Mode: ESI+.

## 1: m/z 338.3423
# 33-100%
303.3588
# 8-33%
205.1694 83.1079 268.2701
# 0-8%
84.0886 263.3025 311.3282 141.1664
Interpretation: Best ion formula, uncertain: C22H44NO+. This scan alone may not settle the call. Some main peaks are unassigned, so the spectrum may be mixed. Eluted at 620 s.

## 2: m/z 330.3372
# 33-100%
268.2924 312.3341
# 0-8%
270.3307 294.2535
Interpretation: Best ion formula, uncertain: C20H44NO2+. Some main peaks are unassigned, so the spectrum may be mixed. Eluted at 610 s.

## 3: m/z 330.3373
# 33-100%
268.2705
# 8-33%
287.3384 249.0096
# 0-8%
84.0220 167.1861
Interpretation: Ion formula C20H44NO2+; adduct and structure open. Some main peaks are unassigned, so the spectrum may be mixed. Eluted at 630 s.

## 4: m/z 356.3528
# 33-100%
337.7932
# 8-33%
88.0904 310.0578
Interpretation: Ion formula C22H46NO2+; adduct and structure open. Some main peaks are unassigned, so the spectrum may be mixed. Eluted at 625 s.

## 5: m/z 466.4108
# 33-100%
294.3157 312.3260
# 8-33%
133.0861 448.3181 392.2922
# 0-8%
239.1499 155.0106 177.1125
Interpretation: Best ion formula, uncertain: C25H56NO6+. Eluted at 613 s.

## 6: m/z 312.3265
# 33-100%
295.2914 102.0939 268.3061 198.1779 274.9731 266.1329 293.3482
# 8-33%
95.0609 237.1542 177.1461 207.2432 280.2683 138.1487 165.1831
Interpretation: Best ion formula, uncertain: C20H42NO+. This scan alone may not settle the call. Some main peaks are unassigned, so the spectrum may be mixed. Eluted at 608 s.

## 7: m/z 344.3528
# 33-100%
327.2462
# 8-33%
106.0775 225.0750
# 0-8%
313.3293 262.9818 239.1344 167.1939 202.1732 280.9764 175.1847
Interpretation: Ion formula C21H46NO2+; adduct and structure open. This scan alone may not settle the call. Some main peaks are unassigned, so the spectrum may be mixed. Eluted at 632 s.

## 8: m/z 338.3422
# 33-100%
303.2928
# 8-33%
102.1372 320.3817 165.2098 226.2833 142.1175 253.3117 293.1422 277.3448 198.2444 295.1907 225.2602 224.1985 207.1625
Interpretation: Best ion formula, uncertain: C22H44NO+. Some main peaks are unassigned, so the spectrum may be mixed. Eluted at 611 s.

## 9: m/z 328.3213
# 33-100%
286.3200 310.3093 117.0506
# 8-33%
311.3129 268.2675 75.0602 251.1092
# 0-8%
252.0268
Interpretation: Ion formula C20H42NO2+; adduct and structure open. Some main peaks are unassigned, so the spectrum may be mixed. Eluted at 629 s.

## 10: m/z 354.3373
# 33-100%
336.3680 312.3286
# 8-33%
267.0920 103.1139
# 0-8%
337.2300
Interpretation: Best ion formula, uncertain: C22H44NO2+. This scan alone may not settle the call. Some main peaks are unassigned, so the spectrum may be mixed. Eluted at 616 s.

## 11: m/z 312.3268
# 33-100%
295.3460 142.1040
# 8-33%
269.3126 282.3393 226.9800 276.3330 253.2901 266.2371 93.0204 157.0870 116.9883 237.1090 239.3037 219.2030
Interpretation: Best ion formula, uncertain: C20H42NO+. This scan alone may not settle the call. Some main peaks are unassigned, so the spectrum may be mixed. Eluted at 618 s.

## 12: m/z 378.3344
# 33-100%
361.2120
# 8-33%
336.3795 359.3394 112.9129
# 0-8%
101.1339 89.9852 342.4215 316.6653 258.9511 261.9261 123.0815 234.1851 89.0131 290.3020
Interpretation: Ion formula C22H45NNaO2+; adduct and structure open. Another ion of the same compound would help confirm this. Some main peaks are unassigned, so the spectrum may be mixed. Eluted at 628 s.

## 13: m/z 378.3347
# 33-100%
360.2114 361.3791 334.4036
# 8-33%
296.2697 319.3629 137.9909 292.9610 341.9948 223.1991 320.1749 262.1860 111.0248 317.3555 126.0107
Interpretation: Ion formula C22H45NNaO2+; adduct and structure open. Another ion of the same compound would help confirm this. Some main peaks are unassigned, so the spectrum may be mixed. Eluted at 606 s.

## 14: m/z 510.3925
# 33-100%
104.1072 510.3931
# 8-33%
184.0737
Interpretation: Likely the lipid LPC O-18:0 (C26H56NO6P, [M+H]+). Eluted at 611 s.
Peak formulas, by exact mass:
  104.1072 C5H14NO+
  184.0737 C5H15NO4P+
  510.3931 C26H57NO6P+ (precursor)

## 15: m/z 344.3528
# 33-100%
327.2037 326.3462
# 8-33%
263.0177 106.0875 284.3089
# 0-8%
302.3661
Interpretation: Best ion formula, uncertain: C21H46NO2+. Some main peaks are unassigned, so the spectrum may be mixed. Eluted at 613 s.

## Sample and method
Organism or sample type: Homo sapiens
Mass spectrometer: LTQ Orbitrap Velos
Preparation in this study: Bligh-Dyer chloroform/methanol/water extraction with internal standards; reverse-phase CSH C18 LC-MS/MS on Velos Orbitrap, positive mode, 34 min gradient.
Material: cells
Time: 48 h
Strain: HEK293T
Treatment: empty vector control (PLVX)
Study: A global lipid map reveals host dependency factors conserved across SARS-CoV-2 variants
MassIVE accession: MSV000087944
